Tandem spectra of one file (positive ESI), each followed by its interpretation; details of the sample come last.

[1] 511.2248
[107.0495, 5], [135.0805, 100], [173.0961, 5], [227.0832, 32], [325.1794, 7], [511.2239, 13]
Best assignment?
Ion C30H36ClO5+, likely [M+H]+ of C30H35ClO5; structure open. Likely class: Benzene and substituted derivatives. RT = 7.5 min.
Peak assignments: 107.0495 = C7H7O+; 135.0805 = C9H11O+; 173.0961 = C12H13O+; 227.0832 = C12H16ClO2+; 511.2239 = C30H36ClO5+ precursor

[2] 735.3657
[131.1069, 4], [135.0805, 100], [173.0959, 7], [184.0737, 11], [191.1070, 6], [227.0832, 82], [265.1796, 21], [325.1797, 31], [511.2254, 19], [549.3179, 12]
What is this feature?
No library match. Candidate ion formulas, none certain: C42H56O9P+ 0.14. RT = 7.5 min

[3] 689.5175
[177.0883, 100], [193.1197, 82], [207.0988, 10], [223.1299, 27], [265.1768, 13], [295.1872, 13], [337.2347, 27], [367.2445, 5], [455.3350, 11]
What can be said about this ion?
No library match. Formula: undetermined. RT = 7.9 min

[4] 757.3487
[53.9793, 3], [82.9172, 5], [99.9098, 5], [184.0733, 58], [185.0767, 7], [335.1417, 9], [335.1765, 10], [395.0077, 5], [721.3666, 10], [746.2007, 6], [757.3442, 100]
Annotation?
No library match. Candidate ion formulas, none certain: C46H49N2O8+ 0.09. RT = 7.5 min

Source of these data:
Organism or sample type: Silybum marianum
MS platform: Orbitrap Fusion
Sample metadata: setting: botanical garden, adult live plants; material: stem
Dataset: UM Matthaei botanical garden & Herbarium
Tags: Plant peptides
